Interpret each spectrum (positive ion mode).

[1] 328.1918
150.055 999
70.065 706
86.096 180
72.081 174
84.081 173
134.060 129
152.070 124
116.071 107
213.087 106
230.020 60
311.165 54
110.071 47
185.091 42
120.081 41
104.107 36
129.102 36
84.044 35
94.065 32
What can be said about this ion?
Small ions: 152.070 C8H10NO2+, 116.071 C5H10NO2+, 86.096 C5H12N+, 84.081 C5H10N+, 72.081 C4H10N+, 70.065 C4H8N+. Eluted at 66 s.

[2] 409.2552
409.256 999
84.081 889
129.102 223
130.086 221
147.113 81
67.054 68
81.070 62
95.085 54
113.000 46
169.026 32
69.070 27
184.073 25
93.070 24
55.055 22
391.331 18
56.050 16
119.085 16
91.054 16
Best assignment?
Small ions: 147.113 C6H15N2O2+, 130.086 C6H12NO2+, 129.102 C6H13N2O+, 95.085 C7H11+, 84.081 C5H10N+, 81.070 C6H9+, 67.054 C5H7+. Candidate ion formulas, none certain: C19H33N6O4+, score 0.15. Eluted at 167 s.

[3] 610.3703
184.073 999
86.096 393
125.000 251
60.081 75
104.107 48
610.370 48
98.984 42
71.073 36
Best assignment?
A weak lead: PC 21:1;O2, C29H56NO10P, [M+H]+. (p = 0.97). Eluted at 179 s.
Annotated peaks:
  60.081: C3H10N+
  86.096: C5H12N+
  98.984: H4O4P+
  104.107: C5H14NO+
  125.000: C2H6O4P+
  184.073: C5H15NO4P+
  610.370: precursor

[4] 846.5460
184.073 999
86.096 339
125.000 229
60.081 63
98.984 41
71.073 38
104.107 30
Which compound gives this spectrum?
A weak lead: PC 36:4;O4, C44H80NO12P, [M+H]+. (p = 0.51). Eluted at 198 s.
Annotated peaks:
  60.081: C3H10N+
  86.096: C5H12N+
  98.984: H4O4P+
  125.000: C2H6O4P+
  184.073: C5H15NO4P+

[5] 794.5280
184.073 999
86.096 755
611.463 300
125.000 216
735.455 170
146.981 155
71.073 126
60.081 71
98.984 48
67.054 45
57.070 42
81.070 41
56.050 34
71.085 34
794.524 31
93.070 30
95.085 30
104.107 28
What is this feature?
Tentative composition C42H78NNaO9P+. Another ion of the same compound would help confirm this. (p = 0.81). Eluted at 211 s.
Annotated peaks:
  57.070: C4H9+
  60.081: C3H10N+
  67.054: C5H7+
  81.070: C6H9+
  86.096: C5H12N+
  146.981: C2H5NaO4P+
  735.455: C39H69NaO9P+ (C3H9N lost)
  794.524: precursor

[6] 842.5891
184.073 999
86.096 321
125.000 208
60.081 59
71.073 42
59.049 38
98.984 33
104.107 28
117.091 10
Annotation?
A weak lead: PC 38:4;O2, C46H84NO10P, [M+H]+. (p = 0.68). Eluted at 234 s.
Annotated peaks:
  60.081: C3H10N+
  86.096: C5H12N+
  125.000: C2H6O4P+
  184.073: C5H15NO4P+

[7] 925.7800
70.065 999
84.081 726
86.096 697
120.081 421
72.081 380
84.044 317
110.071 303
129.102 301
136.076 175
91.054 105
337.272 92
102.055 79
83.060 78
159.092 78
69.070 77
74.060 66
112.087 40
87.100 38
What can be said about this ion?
Small ions: 159.092 C10H11N2+, 136.076 C8H10NO+, 129.102 C6H13N2O+, 120.081 C8H10N+, 110.071 C5H8N3+, 102.055 C4H8NO2+, 91.054 C7H7+, 86.096 C5H12N+, 84.081 C5H10N+, 84.044 C4H6NO+, 83.060 C4H7N2+, 74.060 C3H8NO+, 72.081 C4H10N+, 70.065 C4H8N+, 69.070 C5H9+. Eluted at 355 s.

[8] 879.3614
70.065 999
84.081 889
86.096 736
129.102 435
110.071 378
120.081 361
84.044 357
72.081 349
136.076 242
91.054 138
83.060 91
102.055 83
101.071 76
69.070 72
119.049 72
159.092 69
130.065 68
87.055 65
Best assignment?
Small ions: 136.076 C8H10NO+, 130.065 C9H8N+, 129.102 C6H13N2O+, 120.081 C8H10N+, 110.071 C5H8N3+, 102.055 C4H8NO2+, 101.071 C4H9N2O+, 91.054 C7H7+, 87.055 C3H7N2O+, 86.096 C5H12N+, 84.081 C5H10N+, 84.044 C4H6NO+, 83.060 C4H7N2+, 72.081 C4H10N+, 70.065 C4H8N+, 69.070 C5H9+. Eluted at 359 s.

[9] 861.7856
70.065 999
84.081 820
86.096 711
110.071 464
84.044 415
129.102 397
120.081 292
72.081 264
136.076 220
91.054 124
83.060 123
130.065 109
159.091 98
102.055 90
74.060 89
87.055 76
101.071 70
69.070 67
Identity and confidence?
Small ions: 159.091 C10H11N2+, 136.076 C8H10NO+, 130.065 C9H8N+, 129.102 C6H13N2O+, 120.081 C8H10N+, 110.071 C5H8N3+, 102.055 C4H8NO2+, 101.071 C4H9N2O+, 91.054 C7H7+, 87.055 C3H7N2O+, 86.096 C5H12N+, 84.081 C5H10N+, 84.044 C4H6NO+, 83.060 C4H7N2+, 74.060 C3H8NO+, 72.081 C4H10N+, 70.065 C4H8N+, 69.070 C5H9+. Eluted at 365 s.

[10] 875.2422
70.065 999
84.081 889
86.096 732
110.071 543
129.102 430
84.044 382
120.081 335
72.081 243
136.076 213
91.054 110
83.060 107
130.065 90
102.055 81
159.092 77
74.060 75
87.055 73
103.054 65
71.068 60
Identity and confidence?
Small ions: 159.092 C10H11N2+, 136.076 C8H10NO+, 130.065 C9H8N+, 129.102 C6H13N2O+, 120.081 C8H10N+, 110.071 C5H8N3+, 103.054 C8H7+, 102.055 C4H8NO2+, 91.054 C7H7+, 87.055 C3H7N2O+, 86.096 C5H12N+, 84.081 C5H10N+, 84.044 C4H6NO+, 83.060 C4H7N2+, 74.060 C3H8NO+, 72.081 C4H10N+, 70.065 C4H8N+. Eluted at 367 s.

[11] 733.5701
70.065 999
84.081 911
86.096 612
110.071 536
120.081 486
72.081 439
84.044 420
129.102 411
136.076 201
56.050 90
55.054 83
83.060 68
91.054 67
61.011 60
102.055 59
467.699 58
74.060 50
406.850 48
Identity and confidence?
Small ions: 136.076 C8H10NO+, 129.102 C6H13N2O+, 120.081 C8H10N+, 110.071 C5H8N3+, 102.055 C4H8NO2+, 91.054 C7H7+, 86.096 C5H12N+, 84.081 C5H10N+, 84.044 C4H6NO+, 72.081 C4H10N+, 70.065 C4H8N+, 56.050 C3H6N+, 55.054 C4H7+. Eluted at 367 s.

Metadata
Source: Mus musculus
Instrument: Q Exactive
Preparation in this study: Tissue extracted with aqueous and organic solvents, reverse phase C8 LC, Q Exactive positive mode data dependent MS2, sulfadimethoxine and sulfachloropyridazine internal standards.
Setting: ileum
Treatment: uninfected control
Material: small intestine tissue
Method: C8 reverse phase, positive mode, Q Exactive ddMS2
Time: 12 days post infection
Distance from anus: 15 cm
Health: healthy
Dataset: Mice GIMap Small-Intestine Positive
Repository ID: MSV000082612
